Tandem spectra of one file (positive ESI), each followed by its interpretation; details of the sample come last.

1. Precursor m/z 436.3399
70-100%: 337.1829, 436.3398 [C24H47NNaO4+ precursor]
30-70%: 355.1935
10-30%: 57.0705 [C4H9+], 67.0547 [C5H7+], 71.0859 [C5H11+], 81.0701 [C6H9+], 89.0598, 91.8910, 93.0700 [C7H9+], 95.0856 [C7H11+], 107.0858 [C8H11+], 109.1014 [C8H13+], 133.0864, 145.1013 [C11H13+], 165.0916 [C10H13O2+], 335.1674, 378.1854
-> C24H47NNaO4+; most likely C24H47NO4 as [M+Na]+. No structure assigned. Likely class: Carboxylic acids and derivatives. This ion alone may not settle the call. (p = 0.89). Retention time: 6.0 min.

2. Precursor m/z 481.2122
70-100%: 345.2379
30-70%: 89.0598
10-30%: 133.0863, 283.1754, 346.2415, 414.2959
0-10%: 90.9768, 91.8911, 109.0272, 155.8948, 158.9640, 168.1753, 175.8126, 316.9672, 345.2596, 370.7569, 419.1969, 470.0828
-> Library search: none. No confident formula. Fragments with one fitting formula: 133.0863 C6H13O3+, 89.0598 C4H9O2+. Possible markers: 133.0863 (polyethylene glycol unit), 89.0598 (polyethylene glycol unit). Retention time: 6.9 min.

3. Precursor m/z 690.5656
70-100%: 355.2634 [C24H35O2+]
30-70%: 309.2577 [C23H33+]
10-30%: 145.1017 [C11H13+], 245.1534 [C16H21O2+], 310.2614, 337.2531 [C24H33O+], 356.2669, 373.2739 [C24H37O3+]
0-10%: 107.0858 [C8H11+], 123.1168 [C9H15+], 125.0964 [C8H13O+], 135.1171 [C10H15+], 149.1325 [C11H17+], 159.1171 [C12H15+], 199.1487 [C15H19+], 215.1794 [C16H23+], 227.1431 [C16H19O+], 338.2559
-> C42H76NO6+; most likely C42H72O6 as [M+NH4]+. No structure assigned. Likely class: Steroids and steroid derivatives. (p = 0.79). Retention time: 7.8 min.
Chance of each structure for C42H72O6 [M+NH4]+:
CCCCCCCCC=CCCCCCCCC(=O)OC1CCC2(C)C(C1)CC(O)C1C2CC(O)C2(C)C(C(C)CCC(=O)O)CCC12 (0.12)
CCCCCCC(O)CCCCCCCCCCC(=O)OC1CCC2(C)C(CCC3C2CC(=O)C2(C)C(C(C)CCC(=O)O)CCC32)C1 (in silico) (0.05)
not listed (0.83)

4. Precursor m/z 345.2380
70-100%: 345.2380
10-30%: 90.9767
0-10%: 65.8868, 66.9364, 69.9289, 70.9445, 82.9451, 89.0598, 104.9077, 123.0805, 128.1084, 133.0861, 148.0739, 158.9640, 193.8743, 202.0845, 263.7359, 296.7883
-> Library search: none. No confident formula. Fragments with one fitting formula: 133.0861 C6H13O3+, 123.0805 C8H11O+, 89.0598 C4H9O2+. Possible markers: 133.0861 (polyethylene glycol unit), 89.0598 (polyethylene glycol unit). Retention time: 7.0 min.

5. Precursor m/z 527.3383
70-100%: 133.1015 [C10H13+]
10-30%: 89.0598, 105.0702 [C8H9+], 134.1048
0-10%: 81.0700 [C6H9+], 90.9769, 91.0543 [C7H7+], 95.0855, 121.0066, 127.0757, 147.0811 [C10H11O+], 177.1126, 206.9537, 283.2624, 327.1996, 373.6851, 427.4411, 430.8809
-> C32H47O6+; most likely C32H46O6 as [M+H]+. No structure assigned. (p = 0.74). Retention time: 7.2 min.

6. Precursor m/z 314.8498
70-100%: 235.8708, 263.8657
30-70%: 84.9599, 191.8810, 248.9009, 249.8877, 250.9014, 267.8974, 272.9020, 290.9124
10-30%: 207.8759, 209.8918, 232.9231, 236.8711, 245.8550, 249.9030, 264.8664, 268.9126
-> Reads as inorganic or metal-containing ion. (p = 0.80). Retention time: 8.6 min.

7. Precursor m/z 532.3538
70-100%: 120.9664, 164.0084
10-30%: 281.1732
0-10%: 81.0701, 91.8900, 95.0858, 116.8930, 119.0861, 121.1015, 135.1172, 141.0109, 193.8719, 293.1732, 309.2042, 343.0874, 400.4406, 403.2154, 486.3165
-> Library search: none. No confident formula. Fragments with one fitting formula: 135.1172 C10H15+, 119.0861 C9H11+, 95.0858 C7H11+, 81.0701 C6H9+. Retention time: 6.6 min.

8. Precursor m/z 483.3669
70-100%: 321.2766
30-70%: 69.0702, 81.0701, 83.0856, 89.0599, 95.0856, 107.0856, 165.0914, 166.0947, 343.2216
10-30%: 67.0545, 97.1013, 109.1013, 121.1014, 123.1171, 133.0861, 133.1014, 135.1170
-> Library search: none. No confident formula. Fragments with one fitting formula: 165.0914 C10H13O2+, 135.1170 C10H15+, 133.1014 C10H13+, 133.0861 C6H13O3+, 123.1171 C9H15+, 121.1014 C9H13+, 109.1013 C8H13+, 107.0856 C8H11+, 97.1013 C7H13+, 95.0856 C7H11+, 89.0599 C4H9O2+, 83.0856 C6H11+, 81.0701 C6H9+, 69.0702 C5H9+, 67.0545 C5H7+. Possible markers: 133.0861 (polyethylene glycol unit), 89.0599 (polyethylene glycol unit). Retention time: 6.1 min.

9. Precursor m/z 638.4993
70-100%: 256.2637 [C16H34NO+]
10-30%: 88.0759 [C4H10NO+], 102.0915 [C5H12NO+], 257.2675
0-10%: 59.0498, 70.0655 [C4H8N+], 115.0724, 117.1229, 134.1283, 154.8729, 193.8802, 252.7892, 254.7831, 272.2135, 349.0576, 487.4835, 515.9216, 517.1320
-> Ion formula probably C37H68NO7+. This ion alone may not settle the call. (p = 0.54). Retention time: 7.1 min.

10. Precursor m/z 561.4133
70-100%: 561.4128 [C32H58NaO6+ precursor]
30-70%: 164.0086 [C6H5NaO4+•], 309.2036 [C16H30NaO4+], 311.2193 [C16H32NaO4+]
10-30%: 91.8916, 120.9665, 281.1721 [C14H26NaO4+], 283.1881 [C14H28NaO4+], 337.2346 [C18H34NaO4+], 339.2510 [C18H36NaO4+]
0-10%: 69.0703 [C5H9+], 81.0703 [C6H9+], 95.0856 [C7H11+], 109.1012 [C8H13+], 312.2229, 338.2371, 346.3503, 377.1219
-> Ion formula probably C32H58NaO6+. (p = 0.57). Retention time: 6.9 min.

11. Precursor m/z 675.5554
70-100%: 357.2788 [C24H37O2+]
10-30%: 81.0701 [C6H9+], 95.0856 [C7H11+], 135.1170 [C10H15+], 147.1171 [C11H15+], 149.1328 [C11H17+], 283.2633 [C18H35O2+], 339.2678 [C24H35O+], 358.2824
0-10%: 107.0857 [C8H11+], 109.1016 [C8H13+], 161.1327 [C12H17+], 201.1642 [C15H21+], 215.1796 [C16H23+], 221.1542 [C14H21O2+], 265.2530 [C18H33O+], 311.2745 [C23H35+], 321.2578 [C24H33+]
-> C42H75O6+; most likely C42H74O6 as [M+H]+. No structure assigned. (p = 0.86). Retention time: 8.1 min.
Chance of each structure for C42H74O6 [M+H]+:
CCCCCCC(O)CCCCCCCCCCC(=O)OC1CCC2(C)C(CCC3C2CC(O)C2(C)C(C(C)CCC(=O)O)CCC32)C1 (in silico) (0.08)
CCCCCCC(O)CCCCCCCCCCC(=O)OC1CCC2(C)C(C1)CC(O)C1C2CCC2(C)C(C(C)CCC(=O)O)CCC12 (in silico) (0.06)
not listed (0.86)

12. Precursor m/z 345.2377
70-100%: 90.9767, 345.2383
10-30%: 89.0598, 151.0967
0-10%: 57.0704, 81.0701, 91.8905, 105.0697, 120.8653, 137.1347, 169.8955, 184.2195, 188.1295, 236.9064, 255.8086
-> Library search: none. No confident formula. Fragments with one fitting formula: 151.0967 C6H15O4+, 105.0697 C8H9+, 89.0598 C4H9O2+, 81.0701 C6H9+, 57.0704 C4H9+. Possible markers: 89.0598 (polyethylene glycol unit). Retention time: 6.6 min.

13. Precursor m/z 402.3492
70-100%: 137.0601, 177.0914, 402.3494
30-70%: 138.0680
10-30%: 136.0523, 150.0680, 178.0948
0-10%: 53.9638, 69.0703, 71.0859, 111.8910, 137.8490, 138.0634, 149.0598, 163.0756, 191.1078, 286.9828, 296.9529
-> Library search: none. No confident formula. Fragments with one fitting formula: 137.0601 C8H9O2+, 71.0859 C5H11+, 69.0703 C5H9+. Retention time: 8.1 min.

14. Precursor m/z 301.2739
70-100%: 165.0913, 205.1228
30-70%: 81.0701 [C6H9+], 149.1327 [C11H17+]
10-30%: 57.0704 [C4H9+], 69.0702 [C5H9+], 71.0858 [C5H11+], 83.0858 [C6H11+], 93.0700 [C7H9+], 95.0857 [C7H11+], 97.1013 [C7H13+], 107.0856 [C8H11+], 109.1014 [C8H13+], 121.1016 [C9H13+], 180.1023, 191.1071, 206.1262, 247.2423 [C18H31+ loss of 3 H2O]
-> C18H37O3+; most likely C18H36O3 as [M+H]+. No structure assigned. (p = 0.97). Retention time: 6.0 min.

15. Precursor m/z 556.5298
70-100%: 283.2634 [C18H35O2+], 300.2898 [C18H38NO2+]
30-70%: 89.0598, 556.5308 [C34H70NO4+ precursor]
10-30%: 57.0704 [C4H9+], 59.0496 [C3H7O+], 91.8919, 133.0864, 146.1178 [C7H16NO2+], 284.2672, 301.2939
0-10%: 67.0546 [C5H7+], 69.0703 [C5H9+], 70.0655 [C4H8N+], 71.0860 [C5H11+], 90.9767, 95.0854 [C7H11+], 333.2030
-> Ion formula probably C34H70NO4+. (p = 0.81). Retention time: 7.0 min.

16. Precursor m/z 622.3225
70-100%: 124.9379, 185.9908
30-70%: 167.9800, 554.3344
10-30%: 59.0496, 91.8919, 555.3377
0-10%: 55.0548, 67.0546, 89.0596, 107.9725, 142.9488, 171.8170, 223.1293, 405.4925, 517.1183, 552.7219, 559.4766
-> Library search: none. No confident formula. Fragments with one fitting formula: 89.0596 C4H9O2+, 67.0546 C5H7+, 59.0496 C3H7O+. Retention time: 6.4 min.

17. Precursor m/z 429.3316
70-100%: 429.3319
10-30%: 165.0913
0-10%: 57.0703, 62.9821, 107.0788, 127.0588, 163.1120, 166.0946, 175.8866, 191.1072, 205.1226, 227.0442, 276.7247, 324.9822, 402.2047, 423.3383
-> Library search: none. No confident formula. Fragments with one fitting formula: 163.1120 C11H15O+, 57.0703 C4H9+. Retention time: 8.1 min.

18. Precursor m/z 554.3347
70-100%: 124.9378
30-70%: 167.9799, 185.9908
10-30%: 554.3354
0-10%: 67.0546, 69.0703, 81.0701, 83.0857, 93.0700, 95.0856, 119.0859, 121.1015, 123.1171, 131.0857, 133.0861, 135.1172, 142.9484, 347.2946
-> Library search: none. No confident formula. Fragments with one fitting formula: 95.0856 C7H11+, 81.0701 C6H9+. Retention time: 6.4 min.

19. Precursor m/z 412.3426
70-100%: 86.0966 [C5H12N+], 345.2380
30-70%: 132.1023 [C6H14NO2+], 151.0757 [C9H11O2+], 177.0913 [C11H13O2+], 191.1071 [C12H15O2+]
10-30%: 69.0702 [C5H9+], 81.0701 [C6H9+], 83.0857 [C6H11+], 205.1224 [C13H17O2+], 344.2256, 346.2407, 366.3370 [C23H44NO2+ loss of CH2O2]
0-10%: 57.0705 [C4H9+], 95.0857 [C7H11+], 97.1012 [C7H13+], 203.1073 [C13H15O2+], 217.1223 [C14H17O2+]
-> The ion is C24H46NO4+. Likely class: Carboxylic acids and derivatives. (p = 0.99). Retention time: 6.1 min.

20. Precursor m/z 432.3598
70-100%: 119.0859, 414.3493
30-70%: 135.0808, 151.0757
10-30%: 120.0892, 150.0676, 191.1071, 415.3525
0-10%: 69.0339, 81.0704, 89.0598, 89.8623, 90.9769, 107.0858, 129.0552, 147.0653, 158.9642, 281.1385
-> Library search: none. Formula candidates: C26H46N3O2+ 0.59. Top candidate: [M+H]+ of C26H45N3O2. Assuming C26H46N3O2+: fragment formulas: 414.3493 C26H44N3O+, 191.1071 C12H15O2+, 151.0757 C9H11O2+, 135.0808 C9H11O+, 119.0859 C9H11+, 107.0858 C8H11+, 69.0339 C4H5O+. Neutral losses: H2O to 414.3493. Retention time: 7.1 min.

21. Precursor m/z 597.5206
70-100%: 115.0868 [C5H11N2O+]
30-70%: 70.0655 [C4H8N+]
10-30%: 337.2856 [C20H37N2O2+]
0-10%: 69.0703, 81.0701 [C6H9+], 91.8909, 97.1013, 116.0708 [C5H10NO2+], 116.0902, 121.1013, 133.0976, 141.0663, 319.2737, 333.2909, 351.3010 [C21H39N2O2+], 352.3040, 355.2953 [C20H39N2O3+], 369.3115 [C21H41N2O3+]
-> C35H69N2O5+; most likely C35H68N2O5 as [M+H]+. No structure assigned. Likely class: Carboxylic acids and derivatives. (p = 0.98). Retention time: 7.0 min.
Chance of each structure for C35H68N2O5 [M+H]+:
CCCCCCCCCCCCC(CC(=O)NC(CCCN)C(=O)O)OC(=O)CCCCCCCCCCCC(C)C (in silico) (0.10)
CC(C)CCCCCCCCCCCC(=O)OC(CCCCCCCCCC(C)C)CC(=O)NC(CCCN)C(=O)O (in silico) (0.05)
CCCCCCCCCCCCCCC(=O)OC(CCCCCCC)CCCCCCC(=O)NC(CCCN)C(=O)O (0.03)
5-amino-2-(9-undecanoyloxynonadecanoylamino)pentanoic acid, CCCCCCCCCCC(=O)OC(CCCCCCCCCC)CCCCCCCC(=O)NC(CCCN)C(=O)O (0.03)
not listed (0.79)

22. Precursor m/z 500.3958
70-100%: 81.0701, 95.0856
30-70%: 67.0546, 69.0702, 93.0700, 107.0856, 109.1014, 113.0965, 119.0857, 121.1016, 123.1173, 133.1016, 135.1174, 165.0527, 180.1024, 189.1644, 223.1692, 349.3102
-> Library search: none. Formula candidates: C28H54NO6+ 0.70. Assuming C28H54NO6+: assigned ions: 349.3102 C23H41O2+, 223.1692 C14H23O2+, 189.1644 C14H21+, 180.1024 C10H14NO2+, 135.1174 C10H15+, 133.1016 C10H13+, 123.1173 C9H15+, 121.1016 C9H13+, 119.0857 C9H11+, 113.0965 C7H13O+, 109.1014 C8H13+, 107.0856 C8H11+, 95.0856 C7H11+, 93.0700 C7H9+, 81.0701 C6H9+, 69.0702 C5H9+, 67.0546 C5H7+. Retention time: 5.9 min.

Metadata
Species: Homo sapiens
MS platform: Q Exactive
Preparation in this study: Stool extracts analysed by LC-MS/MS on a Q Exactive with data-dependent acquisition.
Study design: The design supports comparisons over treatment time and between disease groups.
Sample metadata: clinical group: inflammatory bowel disease; material: feces; time: week 3
Title: Untargeted Metabolomics Samples UCSD
Repository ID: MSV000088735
